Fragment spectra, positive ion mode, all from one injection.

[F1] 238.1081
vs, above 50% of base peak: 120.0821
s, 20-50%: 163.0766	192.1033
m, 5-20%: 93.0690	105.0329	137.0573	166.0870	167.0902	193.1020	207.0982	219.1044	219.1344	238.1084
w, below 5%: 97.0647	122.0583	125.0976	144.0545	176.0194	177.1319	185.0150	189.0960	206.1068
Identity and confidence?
Tentatively N-lactoyl-phenylalanine, CC(O)C(=O)NC(Cc1ccccc1)C(=O)O or a related isomer (C12H15NO4, [M+H]+). Confidence 0.58. tR 2.9 min.
Peaks:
- 93.0690 = C7H9+
- 97.0647 = C6H9O+
- 105.0329 = C7H5O+
- 120.0821 = C8H10N+
- 163.0766 = C10H11O2+ loss of C2H5NO2
- 166.0870 = C9H12NO2+ loss of C3H4O2
- 192.1033 = C11H14NO2+ loss of CH2O2
- 238.1084 = precursor
Possible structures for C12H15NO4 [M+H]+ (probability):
- N-lactoyl-phenylalanine, CC(O)C(=O)NC(Cc1ccccc1)C(=O)O: 0.32
- 2-[(2-methoxyacetyl)amino]-3-phenylpropanoic acid, COCC(=O)NC(Cc1ccccc1)C(=O)O: 0.04
- none of these: 0.64

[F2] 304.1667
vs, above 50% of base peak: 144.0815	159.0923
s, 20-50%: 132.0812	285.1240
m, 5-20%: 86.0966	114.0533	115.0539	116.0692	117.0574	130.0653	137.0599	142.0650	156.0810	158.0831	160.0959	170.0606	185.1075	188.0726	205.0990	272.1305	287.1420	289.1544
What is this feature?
Tentatively tryptophylvaline, CC(C)C(NC(=O)C(N)Cc1c[nH]c2ccccc12)C(=O)O or a related isomer (C16H21N3O3, [M+H]+). Confidence 0.68. tR 2.7 min.
Peaks:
- 86.0966 = C5H12N+
- 115.0539 = C9H7+
- 117.0574 = C8H7N+•
- 130.0653 = C9H8N+
- 132.0812 = C9H10N+
- 137.0599 = C8H9O2+
- 142.0650 = C10H8N+
- 144.0815 = C10H10N+
- 156.0810 = C11H10N+
- 159.0923 = C10H11N2+
- 170.0606 = C11H8NO+
- 185.1075 = C12H13N2+
- 205.0990 = C11H13N2O2+ loss of C5H9NO
Possible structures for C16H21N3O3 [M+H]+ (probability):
- tryptophylvaline, CC(C)C(NC(=O)C(N)Cc1c[nH]c2ccccc12)C(=O)O: 0.68
- none of these: 0.32

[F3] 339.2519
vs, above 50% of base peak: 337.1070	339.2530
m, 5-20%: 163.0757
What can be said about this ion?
The ion is C18H36NaO4+. This ion alone may not settle the call. tR 4.3 min.

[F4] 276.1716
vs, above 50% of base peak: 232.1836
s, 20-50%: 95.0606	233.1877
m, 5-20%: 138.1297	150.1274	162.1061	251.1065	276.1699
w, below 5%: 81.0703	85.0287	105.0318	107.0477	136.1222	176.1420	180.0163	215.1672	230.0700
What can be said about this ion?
Best ion formula, uncertain: C15H22N3O2+. A better scan would help confirm this. tR 3.0 min.

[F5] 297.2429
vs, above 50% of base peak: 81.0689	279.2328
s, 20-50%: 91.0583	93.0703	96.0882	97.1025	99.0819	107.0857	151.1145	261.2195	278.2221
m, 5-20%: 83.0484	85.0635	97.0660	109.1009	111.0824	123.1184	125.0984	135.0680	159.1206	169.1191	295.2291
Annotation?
The ion is C18H33O3+. tR 4.5 min.

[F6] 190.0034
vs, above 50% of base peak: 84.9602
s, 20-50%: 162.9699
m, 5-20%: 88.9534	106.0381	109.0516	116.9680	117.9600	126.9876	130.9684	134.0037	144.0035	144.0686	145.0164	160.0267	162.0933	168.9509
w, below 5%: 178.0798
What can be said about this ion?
Likely inorganic or metal-containing ion. A better scan would help confirm this. Confidence 0.77. tR 2.3 min.

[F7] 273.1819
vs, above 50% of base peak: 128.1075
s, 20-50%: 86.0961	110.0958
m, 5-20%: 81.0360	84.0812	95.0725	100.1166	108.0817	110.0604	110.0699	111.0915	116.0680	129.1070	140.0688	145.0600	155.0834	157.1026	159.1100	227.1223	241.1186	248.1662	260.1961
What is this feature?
Ion C13H25N2O4+, likely [M+H]+ of C13H24N2O4; structure open. Likely class: Carboxylic acids and derivatives. Confidence 0.83. tR 2.5 min.
Peaks:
- 84.0812 = C5H10N+
- 86.0961 = C5H12N+
- 108.0817 = C7H10N+
- 110.0604 = C6H8NO+
- 110.0958 = C7H12N+
- 111.0915 = C6H11N2+
- 128.1075 = C7H14NO+
- 145.0600 = C5H9N2O3+
- 157.1026 = C12H13+

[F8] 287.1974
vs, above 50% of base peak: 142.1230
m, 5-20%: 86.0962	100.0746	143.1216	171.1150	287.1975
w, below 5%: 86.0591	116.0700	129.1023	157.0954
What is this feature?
Low-mass fragments fit 86.0962 C5H12N+. Often a marker: 86.0962 (leucine or isoleucine immonium); isomers are possible. Formula candidates: C14H27N2O4+ 0.33. tR 2.7 min.

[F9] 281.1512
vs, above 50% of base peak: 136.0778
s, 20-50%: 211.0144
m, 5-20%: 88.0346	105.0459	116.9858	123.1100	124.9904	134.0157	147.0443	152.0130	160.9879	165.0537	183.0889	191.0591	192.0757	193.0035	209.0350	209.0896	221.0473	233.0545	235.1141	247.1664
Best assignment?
Best ion formula, uncertain: C14H21N2O4+. A better scan would help confirm this. Much of the strong signal is not assigned to this ion. tR 2.1 min.

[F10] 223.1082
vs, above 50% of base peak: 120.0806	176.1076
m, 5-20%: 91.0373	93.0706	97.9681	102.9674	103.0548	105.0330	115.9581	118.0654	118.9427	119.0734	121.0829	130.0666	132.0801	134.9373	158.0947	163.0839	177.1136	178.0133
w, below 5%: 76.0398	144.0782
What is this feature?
Ion C11H15N2O3+, likely [M+H]+ of C11H14N2O3; structure open. Confidence 0.70. tR 1.9 min.
Peaks:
- 76.0398 = C2H6NO2+
- 93.0706 = C7H9+
- 103.0548 = C8H7+
- 105.0330 = C7H5O+
- 118.0654 = C8H8N+
- 119.0734 = C8H9N+•
- 120.0806 = C8H10N+
- 130.0666 = C9H8N+ loss of C2H7NO3
- 132.0801 = C9H10N+ loss of C2H5NO3

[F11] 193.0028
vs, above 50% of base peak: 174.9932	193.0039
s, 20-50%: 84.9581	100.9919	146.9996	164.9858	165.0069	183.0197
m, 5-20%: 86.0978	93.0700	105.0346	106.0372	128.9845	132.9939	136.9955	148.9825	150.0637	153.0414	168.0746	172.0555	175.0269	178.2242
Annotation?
Precursor loses H2O to 174.9932, CO to 165.0069. tR 2.3 min.

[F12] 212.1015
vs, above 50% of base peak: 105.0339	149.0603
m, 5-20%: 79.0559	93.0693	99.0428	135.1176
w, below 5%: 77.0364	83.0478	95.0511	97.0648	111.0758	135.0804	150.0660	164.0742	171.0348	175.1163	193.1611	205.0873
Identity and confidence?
Best ion formula, uncertain: C11H15O4+. The selected precursor is its M+1 isotope peak. Confidence 0.58. tR 3.4 min.

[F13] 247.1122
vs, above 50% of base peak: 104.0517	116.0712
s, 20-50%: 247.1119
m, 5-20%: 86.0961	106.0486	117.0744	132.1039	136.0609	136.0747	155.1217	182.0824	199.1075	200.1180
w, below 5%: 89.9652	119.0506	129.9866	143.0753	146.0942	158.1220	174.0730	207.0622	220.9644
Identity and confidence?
Likely Methionylproline, CSCCC(N)C(=O)N1CCCC1C(=O)O or a close isomer (C10H18N2O3S, [M+H]+). Likely class: Carboxylic acids and derivatives. A better scan would help confirm this. Confidence 0.70. tR 2.5 min.
Peaks:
- 86.0961 = C5H12N+
- 116.0712 = C5H10NO2+
- 182.0824 = C9H12NO3+ loss of CH7NS
- 199.1075 = C9H15N2O3+ loss of CH4S
- 247.1119 = precursor
Possible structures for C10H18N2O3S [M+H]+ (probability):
- Methionylproline, CSCCC(N)C(=O)N1CCCC1C(=O)O: 0.70
- none of these: 0.30

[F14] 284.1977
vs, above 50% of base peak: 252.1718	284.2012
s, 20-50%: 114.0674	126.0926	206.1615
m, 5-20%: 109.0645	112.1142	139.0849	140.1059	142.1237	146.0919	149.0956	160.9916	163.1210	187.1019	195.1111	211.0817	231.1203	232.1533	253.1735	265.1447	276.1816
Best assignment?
Precursor loses CH4O to 252.1718. Low-mass fragments fit 146.0919 C5H12N3O2+, 142.1237 C8H16NO+, 126.0926 C7H12NO+. Formula candidates: C14H26N3O3+ 0.25. tR 2.9 min.

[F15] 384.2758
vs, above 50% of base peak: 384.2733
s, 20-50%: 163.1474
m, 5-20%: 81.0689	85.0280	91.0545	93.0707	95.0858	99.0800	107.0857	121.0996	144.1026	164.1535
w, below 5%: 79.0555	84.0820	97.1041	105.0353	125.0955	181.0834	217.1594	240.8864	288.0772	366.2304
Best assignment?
Best ion formula, uncertain: C21H38NO5+. Confidence 0.81. tR 3.7 min.
Peaks:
- 79.0555 = C6H7+
- 81.0689 = C6H9+
- 84.0820 = C5H10N+
- 85.0280 = C4H5O2+
- 91.0545 = C7H7+
- 93.0707 = C7H9+
- 95.0858 = C7H11+
- 99.0800 = C6H11O+
- 107.0857 = C8H11+
- 125.0955 = C8H13O+
- 144.1026 = C7H14NO2+
- 163.1474 = C12H19+
- 384.2733 = precursor

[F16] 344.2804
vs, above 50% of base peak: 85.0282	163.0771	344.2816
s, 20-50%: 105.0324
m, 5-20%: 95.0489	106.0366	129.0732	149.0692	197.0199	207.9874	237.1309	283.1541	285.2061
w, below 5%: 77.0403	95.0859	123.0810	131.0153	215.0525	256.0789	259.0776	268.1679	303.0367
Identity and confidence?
The ion is C19H38NO4+. A better scan would help confirm this. tR 4.2 min.

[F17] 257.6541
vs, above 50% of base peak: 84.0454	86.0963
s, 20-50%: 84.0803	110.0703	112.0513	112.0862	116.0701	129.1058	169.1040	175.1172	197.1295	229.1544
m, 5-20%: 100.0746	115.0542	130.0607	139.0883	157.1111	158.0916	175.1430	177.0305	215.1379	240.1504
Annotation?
Not annotated. tR 2.5 min.

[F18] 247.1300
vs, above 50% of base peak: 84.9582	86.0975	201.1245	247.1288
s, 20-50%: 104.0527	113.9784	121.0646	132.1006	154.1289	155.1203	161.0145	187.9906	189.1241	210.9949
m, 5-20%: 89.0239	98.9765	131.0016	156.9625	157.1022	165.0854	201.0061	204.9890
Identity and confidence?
Best ion formula, uncertain: C10H19N2O5+. Much of the strong signal is not assigned to this ion. tR 2.0 min.

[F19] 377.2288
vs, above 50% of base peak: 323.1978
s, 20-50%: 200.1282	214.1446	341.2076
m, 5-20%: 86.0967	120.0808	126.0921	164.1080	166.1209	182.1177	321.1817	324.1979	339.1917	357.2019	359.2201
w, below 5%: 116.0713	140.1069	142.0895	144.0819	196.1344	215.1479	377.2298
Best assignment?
Ion C17H33N2O7+, likely [M+H]+ of C17H32N2O7; structure open. Confidence 0.80. tR 2.7 min.
Peaks:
- 86.0967 = C5H12N+
- 120.0808 = C8H10N+
- 126.0921 = C7H12NO+
- 140.1069 = C8H14NO+
- 164.1080 = C10H14NO+
- 182.1177 = C10H16NO2+
- 196.1344 = C11H18NO2+
- 200.1282 = C10H18NO3+
- 214.1446 = C11H20NO3+
- 323.1978 = C17H27N2O4+ loss of 3 H2O
- 341.2076 = C17H29N2O5+ loss of 2 H2O
- 359.2201 = C17H31N2O6+ loss of H2O
- 377.2298 = precursor

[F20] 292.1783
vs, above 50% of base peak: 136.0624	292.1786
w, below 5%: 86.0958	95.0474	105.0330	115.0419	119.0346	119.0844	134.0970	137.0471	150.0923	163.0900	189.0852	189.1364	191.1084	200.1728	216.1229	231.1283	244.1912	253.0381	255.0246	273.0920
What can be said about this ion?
Ion C14H22N5O2+, likely [M+H]+ of C14H21N5O2; structure open. Confidence 0.79. tR 3.0 min.
Peaks:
- 86.0958 = C5H12N+
- 105.0330 = C7H5O+
- 119.0346 = C5H3N4+
- 134.0970 = C9H12N+
- 136.0624 = C5H6N5+
- 189.1364 = C7H17N4O2+
- 292.1786 = precursor

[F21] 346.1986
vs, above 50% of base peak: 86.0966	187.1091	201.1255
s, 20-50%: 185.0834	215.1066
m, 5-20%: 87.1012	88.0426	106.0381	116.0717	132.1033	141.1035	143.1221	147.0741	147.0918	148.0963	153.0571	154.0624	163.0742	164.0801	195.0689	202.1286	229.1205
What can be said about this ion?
Best ion formula, uncertain: C15H28N3O6+. The call may need more than this one scan. Confidence 0.53. tR 2.7 min.
Peaks:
- 86.0966 = C5H12N+
- 116.0717 = C5H10NO2+
- 132.1033 = C6H14NO2+
- 141.1035 = C7H13N2O+
- 147.0918 = C9H11N2+
- 148.0963 = C6H14NO3+
- 153.0571 = C11H7N+•
- 154.0624 = C6H8N3O2+
- 185.0834 = C12H11NO+•
- 187.1091 = C8H15N2O3+
- 201.1255 = C12H15N3+•
- 215.1066 = C14H15O2+
- 229.1205 = C10H17N2O4+

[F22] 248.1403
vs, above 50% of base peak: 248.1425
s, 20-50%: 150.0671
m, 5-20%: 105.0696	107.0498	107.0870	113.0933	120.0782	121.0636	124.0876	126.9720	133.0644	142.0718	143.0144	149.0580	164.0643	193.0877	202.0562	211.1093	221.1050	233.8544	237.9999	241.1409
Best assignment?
Low-mass fragments fit 105.0696 C8H9+. Formula candidates: C13H18N3O2+ 0.13. tR 2.9 min.

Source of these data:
Organism: Homo sapiens
Mass spectrometer: maXis
Clinical group: vaginal birth
Treatment: antibiotic use within <1 week
Material: stool
Extract: 90% EtOH
Data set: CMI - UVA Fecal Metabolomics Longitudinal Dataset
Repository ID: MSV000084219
